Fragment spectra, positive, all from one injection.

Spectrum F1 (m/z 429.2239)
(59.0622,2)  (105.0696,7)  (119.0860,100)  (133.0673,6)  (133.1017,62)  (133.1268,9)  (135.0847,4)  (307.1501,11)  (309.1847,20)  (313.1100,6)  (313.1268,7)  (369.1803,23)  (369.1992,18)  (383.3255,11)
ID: Small ions: 133.1017 C10H13+, 119.0860 C9H11+, 105.0696 C8H9+. tR 48 s.

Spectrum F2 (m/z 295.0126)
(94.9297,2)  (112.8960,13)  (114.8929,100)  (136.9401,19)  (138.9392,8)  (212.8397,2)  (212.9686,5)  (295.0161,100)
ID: Likely inorganic or metal-containing ion. tR 25 s.

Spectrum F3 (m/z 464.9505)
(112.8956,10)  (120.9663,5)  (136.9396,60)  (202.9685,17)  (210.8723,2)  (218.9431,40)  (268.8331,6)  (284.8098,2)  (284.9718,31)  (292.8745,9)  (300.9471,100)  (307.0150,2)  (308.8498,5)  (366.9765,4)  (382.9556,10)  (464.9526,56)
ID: Likely inorganic or metal-containing ion. tR 23 s.

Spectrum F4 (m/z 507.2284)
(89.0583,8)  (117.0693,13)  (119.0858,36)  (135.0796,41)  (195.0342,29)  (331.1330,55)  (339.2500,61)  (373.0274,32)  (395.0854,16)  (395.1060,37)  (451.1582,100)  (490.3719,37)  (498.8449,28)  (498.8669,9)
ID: Small ions: 119.0858 C9H11+, 89.0583 C4H9O2+. tR 51 s.

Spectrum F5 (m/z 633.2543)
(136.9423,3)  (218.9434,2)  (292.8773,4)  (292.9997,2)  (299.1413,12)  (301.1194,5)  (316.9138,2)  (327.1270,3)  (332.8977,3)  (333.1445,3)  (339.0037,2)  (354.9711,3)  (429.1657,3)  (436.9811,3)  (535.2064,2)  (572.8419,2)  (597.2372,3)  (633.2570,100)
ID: Ion C33H37N4O9+, likely [M+H]+ of C33H36N4O9; structure open. This scan alone may not settle the call. tR 24 s.
Peak assignments: m/z 633.2570 precursor; m/z 597.2372 C33H33N4O7+; m/z 535.2064 C29H31N2O8+; m/z 333.1445 C17H21N2O5+; m/z 301.1194 C16H17N2O4+

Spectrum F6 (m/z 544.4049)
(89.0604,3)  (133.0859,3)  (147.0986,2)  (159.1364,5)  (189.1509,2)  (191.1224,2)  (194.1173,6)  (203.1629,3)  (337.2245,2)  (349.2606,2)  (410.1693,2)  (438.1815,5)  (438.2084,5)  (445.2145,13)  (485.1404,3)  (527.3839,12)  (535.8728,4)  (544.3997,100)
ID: Small ions: 89.0604 C4H9O2+. Possible markers: 89.0604 (polyethylene glycol unit). tR 34 s.

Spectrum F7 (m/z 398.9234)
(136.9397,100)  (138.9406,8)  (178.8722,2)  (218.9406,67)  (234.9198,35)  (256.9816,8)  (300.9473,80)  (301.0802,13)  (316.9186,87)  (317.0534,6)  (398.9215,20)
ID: Likely inorganic or metal-containing ion. tR 29 s.

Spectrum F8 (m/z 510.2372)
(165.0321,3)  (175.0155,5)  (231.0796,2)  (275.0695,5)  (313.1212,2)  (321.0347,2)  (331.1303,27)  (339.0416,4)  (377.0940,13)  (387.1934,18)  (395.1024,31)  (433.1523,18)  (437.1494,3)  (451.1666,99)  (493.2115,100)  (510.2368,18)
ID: Precursor loses NH3 to 493.2115, C3H9N to 451.1666. tR 51 s.

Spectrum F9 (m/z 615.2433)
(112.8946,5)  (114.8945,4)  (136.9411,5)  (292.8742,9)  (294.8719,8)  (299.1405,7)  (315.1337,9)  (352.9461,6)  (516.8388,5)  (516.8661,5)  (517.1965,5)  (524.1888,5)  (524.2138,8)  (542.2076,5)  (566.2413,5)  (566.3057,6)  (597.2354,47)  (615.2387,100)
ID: Best ion formula, uncertain: C33H35N4O8+. tR 24 s.
Chance of each structure for C33H34N4O8 [M+H]+: COc1cc(-c2ccc(N3CCCN(c4ccc(-c5cc(OC)c(C(=O)O)c(OC)c5)cn4)CC3)nc2)cc(OC)c1C(=O)O (0.28); not listed (0.72)
Peak assignments: m/z 615.2387 precursor; m/z 597.2354 C33H33N4O7+; m/z 517.1965 C29H29N2O7+; m/z 315.1337 C17H19N2O4+

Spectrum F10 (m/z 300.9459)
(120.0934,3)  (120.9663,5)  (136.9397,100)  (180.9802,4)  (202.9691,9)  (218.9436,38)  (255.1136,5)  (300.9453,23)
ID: Likely inorganic or metal-containing ion. tR 28 s.

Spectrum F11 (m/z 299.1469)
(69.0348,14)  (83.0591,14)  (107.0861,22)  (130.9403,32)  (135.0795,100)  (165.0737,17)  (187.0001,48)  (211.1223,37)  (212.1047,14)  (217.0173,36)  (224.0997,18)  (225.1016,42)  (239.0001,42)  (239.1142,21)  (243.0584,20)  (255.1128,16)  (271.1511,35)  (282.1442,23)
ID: Precursor loses CO to 271.1511. Small ions: 107.0861 C8H11+, 69.0348 C4H5O+. tR 28 s.

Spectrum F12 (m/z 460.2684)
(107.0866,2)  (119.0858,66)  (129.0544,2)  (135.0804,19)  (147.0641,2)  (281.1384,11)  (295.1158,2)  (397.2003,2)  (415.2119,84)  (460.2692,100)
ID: Best ion formula, uncertain: C26H38NO6+. tR 39 s.
Peak assignments: m/z 460.2692 precursor; m/z 415.2119 C24H31O6+; m/z 281.1384 C15H21O5+; m/z 135.0804 C9H11O+; m/z 119.0858 C9H11+

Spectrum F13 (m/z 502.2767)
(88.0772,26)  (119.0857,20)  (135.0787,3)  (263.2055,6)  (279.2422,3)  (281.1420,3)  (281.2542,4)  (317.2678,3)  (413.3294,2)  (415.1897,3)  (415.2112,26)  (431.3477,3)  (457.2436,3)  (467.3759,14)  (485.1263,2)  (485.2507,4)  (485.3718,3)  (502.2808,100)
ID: Precursor loses NH3 to 485.2507. Small ions: 119.0857 C9H11+. tR 48 s.

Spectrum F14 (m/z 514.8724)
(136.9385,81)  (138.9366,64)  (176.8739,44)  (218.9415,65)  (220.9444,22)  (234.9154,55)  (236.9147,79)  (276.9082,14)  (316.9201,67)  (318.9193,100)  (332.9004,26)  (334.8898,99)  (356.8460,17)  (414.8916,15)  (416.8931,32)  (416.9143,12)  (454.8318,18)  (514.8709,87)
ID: Likely inorganic or metal-containing ion. tR 26 s.

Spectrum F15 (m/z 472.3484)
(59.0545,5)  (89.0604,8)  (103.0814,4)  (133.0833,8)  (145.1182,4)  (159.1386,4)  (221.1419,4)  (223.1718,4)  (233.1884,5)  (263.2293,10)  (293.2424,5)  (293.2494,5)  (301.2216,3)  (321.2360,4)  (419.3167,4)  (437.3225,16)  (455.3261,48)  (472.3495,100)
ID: Small ions: 159.1386 C9H19O2+, 89.0604 C4H9O2+. Possible markers: 89.0604 (polyethylene glycol unit). tR 33 s.

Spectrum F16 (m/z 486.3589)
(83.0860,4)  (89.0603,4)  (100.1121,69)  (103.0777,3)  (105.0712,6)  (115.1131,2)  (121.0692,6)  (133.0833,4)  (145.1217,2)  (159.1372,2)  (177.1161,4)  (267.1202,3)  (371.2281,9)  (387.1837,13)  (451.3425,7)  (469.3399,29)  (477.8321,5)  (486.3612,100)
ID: Small ions: 100.1121 C6H14N+, 89.0603 C4H9O2+, 83.0860 C6H11+. tR 34 s.

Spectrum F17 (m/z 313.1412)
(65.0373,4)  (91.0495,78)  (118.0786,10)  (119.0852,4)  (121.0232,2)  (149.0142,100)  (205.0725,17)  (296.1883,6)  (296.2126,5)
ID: Best ion formula, uncertain: C19H21O4+. Some main peaks are unassigned, so the spectrum may be mixed. tR 7 s.

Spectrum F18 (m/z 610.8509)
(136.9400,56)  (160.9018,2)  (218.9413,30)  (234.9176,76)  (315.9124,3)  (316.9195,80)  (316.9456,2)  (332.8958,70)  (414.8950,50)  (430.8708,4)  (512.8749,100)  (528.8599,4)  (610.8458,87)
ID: Likely inorganic or metal-containing ion. tR 27 s.

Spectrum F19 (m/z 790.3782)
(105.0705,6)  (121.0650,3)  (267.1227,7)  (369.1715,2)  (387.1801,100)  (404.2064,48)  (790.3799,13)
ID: [2M+NH4]+ of C22H26O6; best candidate, uncertain: Cc1ccc(C2OC3COC(c4ccc(C)cc4)OC3C(C(O)CO)O2)cc1. Another ion of the same compound would help confirm this. tR 32 s.
Peak assignments: m/z 790.3799 precursor; m/z 404.2064 C22H30NO6+; m/z 387.1801 C22H27O6+; m/z 267.1227 C14H19O5+; m/z 105.0705 C8H9+

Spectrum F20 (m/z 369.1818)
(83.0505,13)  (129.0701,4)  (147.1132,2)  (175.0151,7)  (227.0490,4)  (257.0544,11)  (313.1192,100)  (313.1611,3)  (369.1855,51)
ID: Formula candidates: C21H25N2O4+ 0.13. Precursor loses C4H8 to 313.1192. tR 51 s.

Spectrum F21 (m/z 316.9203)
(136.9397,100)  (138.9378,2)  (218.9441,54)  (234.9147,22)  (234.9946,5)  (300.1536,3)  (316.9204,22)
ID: Probably not a sample metabolite as such: salt cluster ion, C4H9O8PNaK2+. tR 28 s.

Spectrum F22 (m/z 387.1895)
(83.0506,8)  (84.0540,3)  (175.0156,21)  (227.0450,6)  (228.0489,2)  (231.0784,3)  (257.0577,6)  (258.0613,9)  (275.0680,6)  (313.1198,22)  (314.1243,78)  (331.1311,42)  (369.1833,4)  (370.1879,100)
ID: Formula candidates: C21H27N2O5+ 0.51. If right, neutral C21H26N2O5, [M+H]+. If C21H27N2O5+: fragments: 331.1311 C17H19N2O5+, 313.1198 C17H17N2O4+, 275.0680 C13H11N2O5+, 257.0577 C13H9N2O4+, 227.0450 C12H7N2O3+. tR 51 s.

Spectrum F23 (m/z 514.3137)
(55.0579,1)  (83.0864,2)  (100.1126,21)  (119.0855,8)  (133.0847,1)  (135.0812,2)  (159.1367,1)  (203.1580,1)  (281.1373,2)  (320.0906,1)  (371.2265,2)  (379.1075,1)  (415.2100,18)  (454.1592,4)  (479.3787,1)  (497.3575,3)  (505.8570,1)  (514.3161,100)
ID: Formula candidates: C30H44NO6+ 0.42; C23H49NO9P+ 0.22. Small ions: 135.0812 C9H11O+, 119.0855 C9H11+, 100.1126 C6H14N+, 83.0864 C6H11+. tR 49 s.

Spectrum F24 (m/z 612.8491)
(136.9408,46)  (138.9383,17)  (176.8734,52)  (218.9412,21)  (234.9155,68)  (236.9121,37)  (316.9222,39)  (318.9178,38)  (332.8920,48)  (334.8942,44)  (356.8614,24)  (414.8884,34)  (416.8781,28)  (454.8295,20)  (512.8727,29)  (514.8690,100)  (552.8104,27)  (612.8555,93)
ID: Likely inorganic or metal-containing ion. tR 27 s.

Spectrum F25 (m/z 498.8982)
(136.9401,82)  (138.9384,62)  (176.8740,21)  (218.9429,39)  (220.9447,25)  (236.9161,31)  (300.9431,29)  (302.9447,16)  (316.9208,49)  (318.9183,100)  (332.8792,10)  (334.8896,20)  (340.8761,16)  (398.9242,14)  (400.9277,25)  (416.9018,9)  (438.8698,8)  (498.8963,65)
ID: Likely inorganic or metal-containing ion. tR 26 s.

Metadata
Run type: pooled QC
Method: positive mode
Title: Metabolomics Workbench ST000695 - GNPS - Pilot metabolomics study of aromatase inhibitor associated arthralgias
